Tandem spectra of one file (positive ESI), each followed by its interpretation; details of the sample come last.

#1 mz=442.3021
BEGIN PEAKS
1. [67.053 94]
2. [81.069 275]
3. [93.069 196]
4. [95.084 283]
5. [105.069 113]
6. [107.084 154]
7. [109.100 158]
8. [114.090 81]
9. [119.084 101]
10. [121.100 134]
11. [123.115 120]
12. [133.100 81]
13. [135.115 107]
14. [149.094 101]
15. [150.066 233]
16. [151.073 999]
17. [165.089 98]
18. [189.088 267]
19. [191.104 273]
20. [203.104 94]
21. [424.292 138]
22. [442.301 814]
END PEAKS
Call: Neutral losses: H2O to 424.292. Elutes at 8.2 min.

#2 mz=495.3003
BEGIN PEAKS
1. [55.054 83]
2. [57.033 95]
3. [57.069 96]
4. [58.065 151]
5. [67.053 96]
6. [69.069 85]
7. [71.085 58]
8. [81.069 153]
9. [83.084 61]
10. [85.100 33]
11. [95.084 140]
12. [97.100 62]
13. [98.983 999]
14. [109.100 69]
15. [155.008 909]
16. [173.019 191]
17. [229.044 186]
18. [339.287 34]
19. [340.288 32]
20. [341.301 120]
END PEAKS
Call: Small ions: 58.065 C3H8N+, 57.069 C4H9+, 57.033 C3H5O+, 55.054 C4H7+. Elutes at 8.1 min.

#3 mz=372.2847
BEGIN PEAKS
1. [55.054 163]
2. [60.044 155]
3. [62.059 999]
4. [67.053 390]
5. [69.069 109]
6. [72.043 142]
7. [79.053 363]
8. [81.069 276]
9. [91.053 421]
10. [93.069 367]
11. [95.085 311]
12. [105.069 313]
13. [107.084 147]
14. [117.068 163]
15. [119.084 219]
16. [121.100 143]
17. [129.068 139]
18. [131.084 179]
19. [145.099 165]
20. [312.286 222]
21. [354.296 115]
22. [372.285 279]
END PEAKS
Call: Small ions: 69.069 C5H9+, 62.059 C2H8NO+, 60.044 C2H6NO+, 55.054 C4H7+. Elutes at 8.1 min.

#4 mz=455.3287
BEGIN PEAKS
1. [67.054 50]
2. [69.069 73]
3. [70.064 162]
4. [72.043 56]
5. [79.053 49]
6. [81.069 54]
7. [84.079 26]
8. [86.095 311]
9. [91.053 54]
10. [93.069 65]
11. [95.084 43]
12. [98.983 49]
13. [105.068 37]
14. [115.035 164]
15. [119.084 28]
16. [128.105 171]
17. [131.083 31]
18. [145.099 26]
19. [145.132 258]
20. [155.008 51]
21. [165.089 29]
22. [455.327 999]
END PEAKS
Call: Small ions: 67.054 C5H7+. Elutes at 8.2 min.

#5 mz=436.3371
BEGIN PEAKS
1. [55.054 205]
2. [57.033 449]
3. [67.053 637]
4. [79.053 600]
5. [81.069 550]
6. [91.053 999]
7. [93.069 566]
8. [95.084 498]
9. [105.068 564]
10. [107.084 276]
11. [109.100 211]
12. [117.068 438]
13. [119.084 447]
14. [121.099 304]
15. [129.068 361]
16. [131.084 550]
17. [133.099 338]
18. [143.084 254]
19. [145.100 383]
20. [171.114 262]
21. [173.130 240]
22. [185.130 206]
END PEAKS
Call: Small ions: 57.033 C3H5O+, 55.054 C4H7+. Elutes at 8.2 min.

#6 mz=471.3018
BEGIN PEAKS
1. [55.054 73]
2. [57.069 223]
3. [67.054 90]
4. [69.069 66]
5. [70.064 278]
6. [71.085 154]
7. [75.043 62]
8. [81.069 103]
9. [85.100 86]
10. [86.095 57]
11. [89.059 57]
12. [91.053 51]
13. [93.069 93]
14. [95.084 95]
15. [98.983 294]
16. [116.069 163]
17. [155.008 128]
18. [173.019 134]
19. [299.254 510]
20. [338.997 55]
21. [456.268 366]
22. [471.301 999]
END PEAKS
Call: Small ions: 67.054 C5H7+, 57.069 C4H9+, 55.054 C4H7+. Elutes at 8.2 min.

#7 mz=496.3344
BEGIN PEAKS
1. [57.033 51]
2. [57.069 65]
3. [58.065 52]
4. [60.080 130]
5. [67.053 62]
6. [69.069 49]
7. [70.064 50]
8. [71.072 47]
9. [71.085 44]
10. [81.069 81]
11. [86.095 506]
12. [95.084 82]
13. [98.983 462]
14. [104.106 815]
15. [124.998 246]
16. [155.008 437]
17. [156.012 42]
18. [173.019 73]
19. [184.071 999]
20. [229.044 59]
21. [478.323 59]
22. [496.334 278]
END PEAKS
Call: Small ions: 60.080 C3H10N+, 58.065 C3H8N+, 57.069 C4H9+, 57.033 C3H5O+. Elutes at 8.2 min.

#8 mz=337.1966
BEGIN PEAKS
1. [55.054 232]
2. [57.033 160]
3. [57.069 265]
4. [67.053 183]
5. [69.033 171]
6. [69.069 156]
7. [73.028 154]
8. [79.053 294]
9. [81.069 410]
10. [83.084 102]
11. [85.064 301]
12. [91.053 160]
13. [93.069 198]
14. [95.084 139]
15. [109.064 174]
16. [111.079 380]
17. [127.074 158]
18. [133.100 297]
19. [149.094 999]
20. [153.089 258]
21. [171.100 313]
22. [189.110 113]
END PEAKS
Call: Small ions: 57.069 C4H9+, 57.033 C3H5O+, 55.054 C4H7+. Elutes at 8.2 min.

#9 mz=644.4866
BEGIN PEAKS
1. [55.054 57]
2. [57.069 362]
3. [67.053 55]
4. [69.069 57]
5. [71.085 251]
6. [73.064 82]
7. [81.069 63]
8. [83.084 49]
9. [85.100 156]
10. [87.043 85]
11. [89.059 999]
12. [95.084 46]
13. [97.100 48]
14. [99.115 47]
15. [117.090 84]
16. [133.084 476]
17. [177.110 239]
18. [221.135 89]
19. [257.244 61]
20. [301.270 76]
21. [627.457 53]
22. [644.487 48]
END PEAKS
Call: Small ions: 57.069 C4H9+, 55.054 C4H7+. Elutes at 8.1 min.

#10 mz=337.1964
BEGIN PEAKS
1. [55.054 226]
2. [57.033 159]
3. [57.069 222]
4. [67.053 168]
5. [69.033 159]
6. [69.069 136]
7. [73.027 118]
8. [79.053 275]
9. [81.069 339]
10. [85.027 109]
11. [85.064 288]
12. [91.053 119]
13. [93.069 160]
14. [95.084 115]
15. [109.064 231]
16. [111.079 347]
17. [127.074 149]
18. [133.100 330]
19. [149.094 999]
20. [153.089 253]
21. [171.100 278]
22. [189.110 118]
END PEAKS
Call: Small ions: 57.069 C4H9+, 57.033 C3H5O+, 55.054 C4H7+. Elutes at 8.1 min.

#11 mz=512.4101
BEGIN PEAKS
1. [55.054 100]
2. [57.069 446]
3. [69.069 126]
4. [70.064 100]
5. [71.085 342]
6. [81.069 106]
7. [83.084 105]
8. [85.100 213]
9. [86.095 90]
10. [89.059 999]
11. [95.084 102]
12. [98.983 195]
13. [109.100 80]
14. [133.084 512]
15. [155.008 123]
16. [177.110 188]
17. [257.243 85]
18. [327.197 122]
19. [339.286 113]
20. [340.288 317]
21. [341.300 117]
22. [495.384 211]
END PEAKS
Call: Neutral losses: NH3 to 495.384. Small ions: 57.069 C4H9+, 55.054 C4H7+. Elutes at 8.2 min.

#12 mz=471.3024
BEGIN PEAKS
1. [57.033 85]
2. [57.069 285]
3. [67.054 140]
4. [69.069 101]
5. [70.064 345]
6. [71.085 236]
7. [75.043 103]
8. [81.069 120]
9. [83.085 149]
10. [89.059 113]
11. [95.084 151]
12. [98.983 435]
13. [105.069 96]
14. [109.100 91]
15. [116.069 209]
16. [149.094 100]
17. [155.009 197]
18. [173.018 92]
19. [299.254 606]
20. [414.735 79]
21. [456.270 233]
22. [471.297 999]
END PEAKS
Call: Small ions: 57.069 C4H9+, 57.033 C3H5O+. Elutes at 8.2 min.

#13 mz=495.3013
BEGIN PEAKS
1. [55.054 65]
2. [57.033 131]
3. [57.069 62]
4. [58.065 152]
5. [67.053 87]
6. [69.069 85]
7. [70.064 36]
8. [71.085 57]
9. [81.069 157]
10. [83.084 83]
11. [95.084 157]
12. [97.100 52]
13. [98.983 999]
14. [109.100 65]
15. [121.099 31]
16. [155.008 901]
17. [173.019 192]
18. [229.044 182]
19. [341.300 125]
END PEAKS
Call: Small ions: 58.065 C3H8N+, 57.069 C4H9+, 57.033 C3H5O+, 55.054 C4H7+. Elutes at 8.2 min.

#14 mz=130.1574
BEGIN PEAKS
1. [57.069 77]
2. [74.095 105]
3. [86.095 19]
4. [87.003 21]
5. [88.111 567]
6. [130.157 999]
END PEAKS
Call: Neutral losses: C3H6 to 88.111, C4H8 to 74.095. Small ions: 57.069 C4H9+. Elutes at 8.1 min.

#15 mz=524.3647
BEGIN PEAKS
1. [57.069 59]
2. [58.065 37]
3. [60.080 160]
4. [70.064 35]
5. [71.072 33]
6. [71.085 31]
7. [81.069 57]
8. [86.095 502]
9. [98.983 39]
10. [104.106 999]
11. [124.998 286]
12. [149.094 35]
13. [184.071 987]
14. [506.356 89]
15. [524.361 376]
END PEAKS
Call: Composition C26H53NO7P+; not identified further. What was isolated is the M+2 isotope of that ion. Elutes at 8.2 min.

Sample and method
Organism or sample type: Mus musculus
MS platform: Q Exactive
Strain: C57BL/6J
Material: feces
Method: Q Exactive
Data set: Hyperglycemic Gut Antibiotic Resilience
Keywords: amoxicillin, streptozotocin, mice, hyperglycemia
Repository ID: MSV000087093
